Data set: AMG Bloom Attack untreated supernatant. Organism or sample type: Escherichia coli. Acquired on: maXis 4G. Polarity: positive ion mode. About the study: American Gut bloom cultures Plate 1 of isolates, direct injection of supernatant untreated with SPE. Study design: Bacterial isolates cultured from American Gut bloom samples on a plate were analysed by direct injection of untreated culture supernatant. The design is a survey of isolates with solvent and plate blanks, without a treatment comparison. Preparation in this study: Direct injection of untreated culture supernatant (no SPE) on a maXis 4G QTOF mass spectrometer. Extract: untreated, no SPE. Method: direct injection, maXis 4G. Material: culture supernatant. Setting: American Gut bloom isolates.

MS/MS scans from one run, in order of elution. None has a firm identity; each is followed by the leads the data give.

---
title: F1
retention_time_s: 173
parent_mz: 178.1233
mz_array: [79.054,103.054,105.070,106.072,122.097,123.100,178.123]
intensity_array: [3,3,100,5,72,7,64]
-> [M+H]+ of C11H15NO, probably N-Phenethylpropionamide, CCC(=O)NCCc1ccccc1.
Possible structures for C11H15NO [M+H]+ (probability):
- N-Phenethylpropionamide, CCC(=O)NCCc1ccccc1 (0.76)
- not listed (0.24)
Annotated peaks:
- 178.123 C11H16NO+ (precursor)
- 122.097 C8H12N+ loss of C3H4O
- 105.070 C8H9+ loss of C3H7NO

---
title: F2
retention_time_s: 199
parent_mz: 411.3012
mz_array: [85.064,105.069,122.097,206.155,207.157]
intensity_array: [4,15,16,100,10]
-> Likely formula C13H19NO ([2M+H]+, ion C26H39N2O2+). Another ion of the same compound would help confirm this.
Annotated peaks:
- 206.155 C13H20NO+
- 122.097 C8H12N+
- 105.069 C8H9+

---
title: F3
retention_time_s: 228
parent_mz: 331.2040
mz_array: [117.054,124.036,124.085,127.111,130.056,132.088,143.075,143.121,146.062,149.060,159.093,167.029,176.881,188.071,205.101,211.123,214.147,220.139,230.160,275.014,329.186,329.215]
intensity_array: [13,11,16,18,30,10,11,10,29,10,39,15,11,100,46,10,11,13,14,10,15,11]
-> [M+H]+ of C19H26N2O3; a weak lead is Trp-C8:0, CCCCCCCC(=O)NC(Cc1c[nH]c2ccccc12)C(=O)O or something close to it.
Possible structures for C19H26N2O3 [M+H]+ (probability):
- Trp-C8:0, CCCCCCCC(=O)NC(Cc1c[nH]c2ccccc12)C(=O)O (0.18)
- not listed (0.82)
Annotated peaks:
- 214.147 C14H18N2+•
- 211.123 C14H15N2+ loss of C5H12O3
- 205.101 C16H13+ loss of C3H14N2O3
- 188.071 C11H10NO2+ loss of C8H17NO
- 159.093 C10H11N2+ loss of C9H16O3
- 149.060 C9H9O2+ loss of C10H18N2O
- 127.111 C8H15O+
- 117.054 C5H9O3+

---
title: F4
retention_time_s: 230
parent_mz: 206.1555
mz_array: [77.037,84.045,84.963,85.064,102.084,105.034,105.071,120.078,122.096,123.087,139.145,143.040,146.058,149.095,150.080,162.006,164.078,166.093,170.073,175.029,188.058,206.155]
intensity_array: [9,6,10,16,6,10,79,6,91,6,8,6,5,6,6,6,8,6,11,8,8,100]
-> Likely formula C13H19NO ([M+H]+, ion C13H20NO+). This scan alone may not settle the call.
Possible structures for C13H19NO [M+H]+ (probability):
- N-(2-phenylethyl)pentanamide, CCCCC(=O)NCCc1ccccc1 (0.35)
- 3-methyl-n-(2-phenylethyl)butanamide, CC(C)CC(=O)NCCc1ccccc1 (0.22)
- not listed (0.43)
Annotated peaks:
- 206.155 C13H20NO+ (precursor)
- 122.096 C8H12N+ loss of C5H8O
- 105.071 C8H9+ loss of C5H11NO
- 105.034 C7H5O+ loss of C6H15N
- 85.064 C5H9O+ loss of C8H11N
- 84.045 C4H6NO+ loss of C9H14

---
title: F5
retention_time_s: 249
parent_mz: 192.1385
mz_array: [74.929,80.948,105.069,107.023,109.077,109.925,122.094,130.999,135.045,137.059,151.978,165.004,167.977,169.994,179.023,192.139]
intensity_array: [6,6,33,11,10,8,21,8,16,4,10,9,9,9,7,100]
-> Tentative composition C12H18NO+.

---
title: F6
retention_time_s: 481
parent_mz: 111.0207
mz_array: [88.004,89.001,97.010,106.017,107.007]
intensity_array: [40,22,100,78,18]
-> Tentative composition C2H8O3P+.
